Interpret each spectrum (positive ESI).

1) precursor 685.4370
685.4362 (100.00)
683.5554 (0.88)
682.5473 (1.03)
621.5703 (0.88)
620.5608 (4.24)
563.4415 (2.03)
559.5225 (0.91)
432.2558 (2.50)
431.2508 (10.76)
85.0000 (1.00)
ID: [M+Na]+ of C42H63O4P; a weak lead is Tris(2,4-di-tert-butylphenyl)phosphate, CC(C)(C)c1ccc(OP(=O)(Oc2ccc(C(C)(C)C)cc2C(C)(C)C)Oc2ccc(C(C)(C)C)cc2C(C)(C)C)c(C(C)(C)C)c1 or something close to it. This ion alone may not settle the call. Observed at 11.1 min.

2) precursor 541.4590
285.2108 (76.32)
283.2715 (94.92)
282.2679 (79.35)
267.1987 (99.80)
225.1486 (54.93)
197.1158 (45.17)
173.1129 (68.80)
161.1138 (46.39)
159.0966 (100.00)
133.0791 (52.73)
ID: No confident formula. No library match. Observed at 11.1 min.

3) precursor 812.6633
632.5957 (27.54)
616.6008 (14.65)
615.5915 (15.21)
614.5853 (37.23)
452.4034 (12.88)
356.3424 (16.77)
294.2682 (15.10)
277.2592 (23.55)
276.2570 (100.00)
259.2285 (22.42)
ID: Best ion formula, uncertain: C47H90NO9+. Observed at 11.2 min.

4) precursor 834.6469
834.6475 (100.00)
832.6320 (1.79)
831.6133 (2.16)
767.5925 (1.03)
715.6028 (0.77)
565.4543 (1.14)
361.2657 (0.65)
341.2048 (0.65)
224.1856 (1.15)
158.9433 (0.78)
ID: Best ion formula, uncertain: C47H89NNaO9+. This ion alone may not settle the call. Observed at 11.2 min.

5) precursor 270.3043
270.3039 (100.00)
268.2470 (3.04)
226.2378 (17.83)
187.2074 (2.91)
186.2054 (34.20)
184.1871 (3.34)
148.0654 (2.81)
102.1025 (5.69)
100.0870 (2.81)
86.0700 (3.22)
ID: No confident formula. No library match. Observed at 11.3 min.

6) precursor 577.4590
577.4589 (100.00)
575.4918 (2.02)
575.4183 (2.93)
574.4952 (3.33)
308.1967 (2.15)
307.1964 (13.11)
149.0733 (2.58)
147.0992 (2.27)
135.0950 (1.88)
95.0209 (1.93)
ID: No confident formula. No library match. Observed at 11.3 min.

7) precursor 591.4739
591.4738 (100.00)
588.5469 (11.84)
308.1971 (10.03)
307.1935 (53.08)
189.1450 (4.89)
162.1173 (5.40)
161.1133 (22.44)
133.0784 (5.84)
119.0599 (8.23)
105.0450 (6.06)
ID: By mass alone: 119.0599 C7H7N2+, 105.0450 C6H5N2+. No confident formula. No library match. Observed at 11.5 min.

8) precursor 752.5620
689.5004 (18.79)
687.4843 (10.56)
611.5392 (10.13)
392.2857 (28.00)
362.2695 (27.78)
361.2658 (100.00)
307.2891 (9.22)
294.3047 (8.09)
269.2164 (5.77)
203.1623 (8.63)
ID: Best ion formula, uncertain: C43H79NO7P+. A better scan would help confirm this. Observed at 12.2 min.
Peak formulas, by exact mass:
611.5392 = C41H71O3+ loss of C2H8NO4P

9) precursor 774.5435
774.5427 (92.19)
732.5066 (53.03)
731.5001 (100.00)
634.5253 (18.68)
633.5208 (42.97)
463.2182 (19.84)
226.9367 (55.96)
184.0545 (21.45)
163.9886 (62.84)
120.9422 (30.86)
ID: Best ion formula, uncertain: C43H78NNaO7P+. This ion alone may not settle the call. Observed at 12.2 min.

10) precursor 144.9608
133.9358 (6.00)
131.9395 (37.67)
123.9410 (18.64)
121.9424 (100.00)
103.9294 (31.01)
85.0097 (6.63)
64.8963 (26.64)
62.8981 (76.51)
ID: Reads as inorganic or metal-containing ion. Observed at 12.2 min.

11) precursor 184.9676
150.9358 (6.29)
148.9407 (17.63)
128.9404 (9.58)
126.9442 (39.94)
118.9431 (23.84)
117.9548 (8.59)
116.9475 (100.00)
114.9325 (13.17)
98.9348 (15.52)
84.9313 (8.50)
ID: Reads as inorganic or metal-containing ion. Observed at 12.3 min.

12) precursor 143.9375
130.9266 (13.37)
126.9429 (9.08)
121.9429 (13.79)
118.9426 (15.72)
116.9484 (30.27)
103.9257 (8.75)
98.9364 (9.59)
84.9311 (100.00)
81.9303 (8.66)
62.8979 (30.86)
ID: Reads as inorganic or metal-containing ion. Observed at 12.3 min.

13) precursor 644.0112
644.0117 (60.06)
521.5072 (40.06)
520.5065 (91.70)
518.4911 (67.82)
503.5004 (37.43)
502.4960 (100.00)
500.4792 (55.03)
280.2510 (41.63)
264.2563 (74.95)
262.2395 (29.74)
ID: Reads as inorganic or metal-containing ion. A better scan would help confirm this. Observed at 12.3 min.

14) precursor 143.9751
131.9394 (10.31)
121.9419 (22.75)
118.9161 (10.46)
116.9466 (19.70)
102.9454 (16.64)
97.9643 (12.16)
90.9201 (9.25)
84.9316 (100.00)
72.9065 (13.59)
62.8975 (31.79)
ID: Reads as inorganic or metal-containing ion. Observed at 12.4 min.

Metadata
Species: Sarcophyton glaucum
Acquired on: maXis
Preparation in this study: Dried coral extracted with dichloromethane-methanol (1:1); internal standard added; reverse-phase C18 LC, ESI positive, maXis QTOF.
Sample: genotype: clade F; extract: dichloromethane-methanol (1:1); latitude and longitude as deposited: 7.18 N, 134.36 E; method: C18 reverse phase, ESI positive, maXis; material: soft coral tissue, dried
Dataset: Sarcophyton coral samples from Palau
